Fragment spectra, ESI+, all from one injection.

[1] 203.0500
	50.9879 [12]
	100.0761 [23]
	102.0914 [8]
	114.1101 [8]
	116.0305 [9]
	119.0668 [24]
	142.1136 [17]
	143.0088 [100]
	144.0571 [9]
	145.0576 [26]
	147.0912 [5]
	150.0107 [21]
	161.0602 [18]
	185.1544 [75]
Small ions: 100.0761 C5H10NO+. RT = 151 s

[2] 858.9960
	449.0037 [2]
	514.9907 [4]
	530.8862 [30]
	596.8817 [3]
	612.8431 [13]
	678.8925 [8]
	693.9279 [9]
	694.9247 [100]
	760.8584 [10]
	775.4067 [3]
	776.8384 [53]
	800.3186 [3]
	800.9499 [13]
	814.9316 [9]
Likely salt cluster ion: C20H30O20Na10K+. This scan alone may not settle the call. RT = 167 s

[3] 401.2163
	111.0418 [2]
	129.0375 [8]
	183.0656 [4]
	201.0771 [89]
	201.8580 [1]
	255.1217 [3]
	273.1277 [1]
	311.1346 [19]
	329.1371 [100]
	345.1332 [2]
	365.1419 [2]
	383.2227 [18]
Composition C20H33O8+; not identified further. This scan alone may not settle the call. Some main peaks are unassigned, so the spectrum may be mixed. RT = 208 s

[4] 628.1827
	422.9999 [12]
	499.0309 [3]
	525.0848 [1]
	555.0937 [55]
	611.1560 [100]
Losses from the precursor: NH3 to 611.1560. Tentative formulas, best first: C25H35NNaO16+ (100% of fragment height); C20H39NO19P+ (100% of fragment height). Top candidate: [M+Na]+ of C25H35NO16. If C25H35NNaO16+: peaks explained: 611.1560 C25H32NaO16+, 555.0937 C21H24NaO16+, 422.9999 C11H12NaO16+. RT = 248 s

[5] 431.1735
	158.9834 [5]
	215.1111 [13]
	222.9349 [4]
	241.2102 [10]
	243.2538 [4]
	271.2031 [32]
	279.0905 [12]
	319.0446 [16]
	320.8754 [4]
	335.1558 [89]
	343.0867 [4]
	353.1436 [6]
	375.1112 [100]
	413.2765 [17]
Losses from the precursor: C4H8 to 375.1112. Tentative formulas, best first: C21H27N4O4S+ (51% of fragment height). RT = 400 s

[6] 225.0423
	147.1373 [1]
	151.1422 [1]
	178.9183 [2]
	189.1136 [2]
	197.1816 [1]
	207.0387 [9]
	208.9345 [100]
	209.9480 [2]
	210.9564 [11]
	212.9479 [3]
Likely inorganic or metal-containing ion. RT = 446 s

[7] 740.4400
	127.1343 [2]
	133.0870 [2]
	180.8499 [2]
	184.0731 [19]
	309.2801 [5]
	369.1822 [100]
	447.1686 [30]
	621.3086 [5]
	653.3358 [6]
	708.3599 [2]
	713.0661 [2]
Tentative formulas, best first: C48H58N3O4+ (65% of fragment height). RT = 585 s

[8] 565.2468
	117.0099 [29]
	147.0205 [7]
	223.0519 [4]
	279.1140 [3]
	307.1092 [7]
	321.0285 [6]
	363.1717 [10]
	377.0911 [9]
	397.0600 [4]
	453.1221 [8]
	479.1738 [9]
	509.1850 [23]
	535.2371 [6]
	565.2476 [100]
Losses from the precursor: CH2O to 535.2371, C4H8 to 509.1850. Tentative formulas, best first: C29H43O7P2+ (100% of fragment height). RT = 774 s

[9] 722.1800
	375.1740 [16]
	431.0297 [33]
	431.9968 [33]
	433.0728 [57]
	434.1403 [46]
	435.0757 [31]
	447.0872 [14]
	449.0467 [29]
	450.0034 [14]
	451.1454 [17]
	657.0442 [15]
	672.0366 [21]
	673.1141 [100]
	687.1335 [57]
Tentative formulas, best first: C30H38NNaO16P+ (85% of fragment height). RT = 904 s

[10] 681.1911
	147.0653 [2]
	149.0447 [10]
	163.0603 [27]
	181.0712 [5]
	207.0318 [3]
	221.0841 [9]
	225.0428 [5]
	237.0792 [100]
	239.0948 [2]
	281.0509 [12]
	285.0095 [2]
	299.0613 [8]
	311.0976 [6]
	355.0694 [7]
Tentative formulas, best first: C34H37N2O9S2+ (98% of fragment height). RT = 905 s

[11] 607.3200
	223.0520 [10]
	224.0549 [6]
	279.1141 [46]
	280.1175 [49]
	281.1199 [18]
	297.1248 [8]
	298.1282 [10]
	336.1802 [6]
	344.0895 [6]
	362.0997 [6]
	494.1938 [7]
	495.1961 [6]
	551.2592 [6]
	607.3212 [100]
Tentative composition C33H51O6P2+. The selected precursor is its M+2 isotope peak. RT = 1199 s

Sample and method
Organism: Homo sapiens
MS platform: LTQ Velos ETD
Preparation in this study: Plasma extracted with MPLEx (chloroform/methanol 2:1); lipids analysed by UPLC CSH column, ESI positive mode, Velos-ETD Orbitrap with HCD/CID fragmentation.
Material: blood plasma
Method: LC-MS/MS lipidomics, positive mode
Clinical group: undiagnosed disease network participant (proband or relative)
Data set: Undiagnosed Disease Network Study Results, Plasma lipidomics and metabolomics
